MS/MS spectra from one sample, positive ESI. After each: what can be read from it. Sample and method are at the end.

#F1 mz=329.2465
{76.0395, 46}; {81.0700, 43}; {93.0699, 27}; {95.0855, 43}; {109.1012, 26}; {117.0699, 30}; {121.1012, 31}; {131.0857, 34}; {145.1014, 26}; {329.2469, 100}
Ion formula C22H33O2+; adduct and structure open. tR 5.4 min.
Fragment ions: m/z 81.0700 C6H9+; m/z 93.0699 C7H9+; m/z 95.0855 C7H11+; m/z 109.1012 C8H13+; m/z 117.0699 C9H9+; m/z 121.1012 C9H13+; m/z 131.0857 C10H11+; m/z 145.1014 C11H13+; m/z 329.2469 C22H33O2+ (precursor)

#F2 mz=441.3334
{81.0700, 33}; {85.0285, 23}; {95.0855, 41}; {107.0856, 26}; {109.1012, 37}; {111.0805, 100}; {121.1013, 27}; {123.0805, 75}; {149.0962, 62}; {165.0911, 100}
Ion formula C29H45O3+; adduct and structure open. This scan alone may not settle the call. tR 5.4 min.
Fragment ions: m/z 81.0700 C6H9+; m/z 85.0285 C4H5O2+; m/z 95.0855 C7H11+; m/z 107.0856 C8H11+; m/z 109.1012 C8H13+; m/z 111.0805 C7H11O+; m/z 121.1013 C9H13+; m/z 123.0805 C8H11O+; m/z 149.0962 C10H13O+; m/z 165.0911 C10H13O2+

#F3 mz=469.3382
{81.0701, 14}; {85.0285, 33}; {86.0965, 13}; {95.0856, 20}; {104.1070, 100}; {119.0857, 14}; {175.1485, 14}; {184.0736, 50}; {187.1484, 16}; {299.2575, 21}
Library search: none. No confident formula. Small ions: 119.0857 C9H11+, 104.1070 C5H14NO+, 95.0856 C7H11+, 86.0965 C5H12N+, 85.0285 C4H5O2+, 81.0701 C6H9+. Often a marker: 104.1070 (choline); isomers are possible. tR 5.1 min.

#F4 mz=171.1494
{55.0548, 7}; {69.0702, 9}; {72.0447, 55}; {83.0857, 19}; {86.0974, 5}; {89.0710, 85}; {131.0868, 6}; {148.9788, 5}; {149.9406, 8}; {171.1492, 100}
Likely formula C9H18N2O ([M+H]+, ion C9H19N2O+). tR 5.4 min.
Structure candidates for C9H18N2O [M+H]+, most likely first: 3-Cyclohexyl-1,1-dimethylurea, CN(C)C(=O)NC1CCCCC1, p=0.47; not listed, p=0.53
Fragment ions: m/z 55.0548 C4H7+; m/z 69.0702 C5H9+; m/z 72.0447 C3H6NO+ (C6H13N lost); m/z 83.0857 C6H11+ (C3H8N2O lost); m/z 86.0974 C5H12N+ (C4H7NO lost); m/z 89.0710 C3H9N2O+ (C6H10 lost); m/z 171.1492 C9H19N2O+ (precursor)

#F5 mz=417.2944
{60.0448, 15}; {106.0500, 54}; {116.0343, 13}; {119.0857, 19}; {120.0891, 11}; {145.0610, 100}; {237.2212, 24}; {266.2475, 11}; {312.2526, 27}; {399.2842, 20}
Likely formula C21H40N2O6 ([M+H]+, ion C21H41N2O6+). This scan alone may not settle the call. tR 5.1 min.
Structure candidates for C21H40N2O6 [M+H]+, most likely first: CCCCCCCCCCCCCC(O)CC(=O)NCC(=O)NC(CO)C(=O)O (in silico), p=0.11; CC(C)CCCCCCCCCCC(O)CC(=O)NCC(=O)NC(CO)C(=O)O (in silico), p=0.04; not listed, p=0.85
Fragment ions: m/z 60.0448 C2H6NO+; m/z 106.0500 C3H8NO3+; m/z 116.0343 C4H6NO3+; m/z 119.0857 C9H11+; m/z 145.0610 C5H9N2O3+; m/z 237.2212 C16H29O+; m/z 266.2475 C17H32NO+; m/z 312.2526 C18H34NO3+; m/z 399.2842 C21H39N2O5+ (H2O lost)

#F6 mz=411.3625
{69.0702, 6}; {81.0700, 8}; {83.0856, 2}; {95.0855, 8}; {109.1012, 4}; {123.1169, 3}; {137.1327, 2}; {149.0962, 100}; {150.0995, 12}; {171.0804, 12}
Likely formula C29H46O ([M+H]+, ion C29H47O+). Class: Prenol lipids. tR 5.4 min.
Structure candidates for C29H46O [M+H]+, most likely first: CC(C)=CCCC(C)CCCC(C)=CCCC1(C)CCc2cc(C)c(C)c(C)c2O1, p=0.13; CC(C)=CCCC(C)=CCCC(C)CCCC1(C)CCc2c(C)cc(C)c(C)c2O1 (in silico), p=0.07; not listed, p=0.80
Fragment ions: m/z 69.0702 C5H9+; m/z 81.0700 C6H9+; m/z 95.0855 C7H11+; m/z 109.1012 C8H13+; m/z 149.0962 C10H13O+; m/z 171.0804 C12H11O+

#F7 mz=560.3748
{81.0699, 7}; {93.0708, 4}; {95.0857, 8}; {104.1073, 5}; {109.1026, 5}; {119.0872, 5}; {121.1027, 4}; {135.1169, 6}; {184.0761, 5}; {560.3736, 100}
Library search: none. No confident formula. Small ions: 135.1169 C10H15+, 104.1073 C5H14NO+, 95.0857 C7H11+, 93.0708 C7H9+, 81.0699 C6H9+. Often a marker: 104.1073 (choline); isomers are possible. tR 5.1 min.

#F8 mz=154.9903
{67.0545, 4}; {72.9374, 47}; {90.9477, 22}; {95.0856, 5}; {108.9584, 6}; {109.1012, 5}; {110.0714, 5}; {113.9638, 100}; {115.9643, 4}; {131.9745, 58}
Reads as inorganic or metal-containing ion. tR 5.4 min.

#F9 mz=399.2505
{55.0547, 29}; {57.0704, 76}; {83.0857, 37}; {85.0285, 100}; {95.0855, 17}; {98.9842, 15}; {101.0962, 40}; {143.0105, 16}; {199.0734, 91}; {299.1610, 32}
Likely Tri(butoxyethyl)phosphate, CCCCOCCOP(=O)(OCCOCCCC)OCCOCCCC (C18H39O7P, [M+H]+). tR 5.3 min.
Structure candidates for C18H39O7P [M+H]+, most likely first: Tri(butoxyethyl)phosphate, CCCCOCCOP(=O)(OCCOCCCC)OCCOCCCC, p=0.85; not listed, p=0.15
Fragment ions: m/z 55.0547 C4H7+; m/z 57.0704 C4H9+ (piece *CCCC); m/z 83.0857 C6H11+; m/z 85.0285 C4H5O2+; m/z 95.0855 C7H11+; m/z 98.9842 H4O4P+; m/z 101.0962 C6H13O+ (piece *CCOCCCC); m/z 143.0105 C2H8O5P+; m/z 199.0734 C6H16O5P+; m/z 299.1610 C12H28O6P+ (piece *OP(=O)(OCCOCCCC)OCCOCCCC)

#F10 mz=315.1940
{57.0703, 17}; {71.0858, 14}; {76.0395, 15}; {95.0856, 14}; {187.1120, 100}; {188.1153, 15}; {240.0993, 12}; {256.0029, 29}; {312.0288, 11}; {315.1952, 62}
[M+H]+ of C20H26O3; best candidate, uncertain: CC(C)c1ccc2c(c1)C(=O)CC1C(C)(C(=O)O)CCCC21C. Class: Prenol lipids. tR 5.2 min.
Structure candidates for C20H26O3 [M+H]+, most likely first: CC(C)c1ccc2c(c1)C(=O)CC1C(C)(C(=O)O)CCCC21C, p=0.52; CC(C)c1ccc2c(c1)C(=O)CC1C(C)(OC=O)CCCC21C, p=0.08; CC(C)c1ccc2c(c1)C(=O)CC1(C)C(C(=O)O)CCCC21C, p=0.05; not listed, p=0.35
Fragment ions: m/z 57.0703 C4H9+; m/z 71.0858 C5H11+; m/z 95.0856 C7H11+; m/z 187.1120 C13H15O+; m/z 315.1952 C20H27O3+ (precursor)

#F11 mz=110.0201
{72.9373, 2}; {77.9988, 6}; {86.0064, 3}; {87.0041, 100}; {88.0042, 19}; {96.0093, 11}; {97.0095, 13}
Likely magnesium adduct ion: MgC2H4N3O+. This scan alone may not settle the call. tR 5.2 min.

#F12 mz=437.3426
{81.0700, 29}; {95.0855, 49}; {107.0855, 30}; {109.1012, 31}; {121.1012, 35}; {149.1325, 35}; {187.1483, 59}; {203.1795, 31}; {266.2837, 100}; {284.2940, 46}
Best ion formula, uncertain: C30H45O2+. tR 5.3 min.
Fragment ions: m/z 81.0700 C6H9+; m/z 95.0855 C7H11+; m/z 107.0855 C8H11+; m/z 109.1012 C8H13+; m/z 121.1012 C9H13+; m/z 149.1325 C11H17+; m/z 187.1483 C14H19+; m/z 203.1795 C15H23+

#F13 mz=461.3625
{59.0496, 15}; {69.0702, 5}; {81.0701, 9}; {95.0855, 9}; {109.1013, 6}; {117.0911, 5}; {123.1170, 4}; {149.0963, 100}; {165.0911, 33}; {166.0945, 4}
Likely formula C29H48O4 ([M+H]+, ion C29H49O4+). Class: Prenol lipids. tR 5.3 min.
Structure candidates for C29H48O4 [M+H]+, most likely first: 13'-carboxy-alpha-tocopherol, Cc1c(C)c2c(c(C)c1O)CCC(C)(CCCC(C)CCCC(C)CCCC(C)C(=O)O)O2, p=0.25; CC(=CCCC(C)(O)CCc1c(C)c(O)c(C)c(C)c1O)CCC=C(C)CCCC(C)(C)O, p=0.04; not listed, p=0.71
Fragment ions: m/z 59.0496 C3H7O+; m/z 69.0702 C5H9+; m/z 81.0701 C6H9+; m/z 95.0855 C7H11+; m/z 109.1013 C8H13+; m/z 117.0911 C6H13O2+; m/z 123.1170 C9H15+; m/z 149.0963 C10H13O+; m/z 165.0911 C10H13O2+

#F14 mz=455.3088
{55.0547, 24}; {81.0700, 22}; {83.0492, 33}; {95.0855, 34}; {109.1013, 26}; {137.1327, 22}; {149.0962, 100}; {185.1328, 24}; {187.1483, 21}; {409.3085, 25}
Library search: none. No confident formula. Small ions: 137.1327 C10H17+, 109.1013 C8H13+, 95.0855 C7H11+, 81.0700 C6H9+, 55.0547 C4H7+. tR 5.3 min.

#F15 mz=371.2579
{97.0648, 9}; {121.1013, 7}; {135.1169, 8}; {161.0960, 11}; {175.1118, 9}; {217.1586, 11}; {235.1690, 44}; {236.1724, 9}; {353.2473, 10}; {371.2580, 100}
Likely 3-oxochola-4,6-dien-24-oate, CC(CCC(=O)O)C1CCC2C3C=CC4=CC(=O)CCC4(C)C3CCC12C (C24H34O3, [M+H]+). tR 5.2 min.
Structure candidates for C24H34O3 [M+H]+, most likely first: 3-oxochola-4,6-dien-24-oate, CC(CCC(=O)O)C1CCC2C3C=CC4=CC(=O)CCC4(C)C3CCC12C, p=0.86; C=CCC1CC2=CC(=O)CCC2(C)C2CCC3(C)C(CC(=O)O)CCC3C12, p=0.03; not listed, p=0.11
Fragment ions: m/z 97.0648 C6H9O+; m/z 121.1013 C9H13+; m/z 135.1169 C10H15+; m/z 161.0960 C11H13O+; m/z 175.1118 C12H15O+; m/z 217.1586 C15H21O+; m/z 235.1690 C15H23O2+; m/z 353.2473 C24H33O2+ (H2O lost); m/z 371.2580 C24H35O3+ (precursor)

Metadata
Sample origin: Mus musculus
MS platform: Q-Exactive
Preparation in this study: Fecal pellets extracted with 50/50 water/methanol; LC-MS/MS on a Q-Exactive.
Sample metadata: treatment: intermittent hypoxia (IHH); latitude and longitude as deposited: 32.84 N, 117.26 W; dose: 4 weeks; medium: high-fat diet; extract: 50/50 water/methanol; time: collection 9; cage: 9; material: feces; setting: In chamber; genotype: LDLR knockout
Project: Mouse Fecal Metabolites
Keywords: Mouse, Fecal, Feces
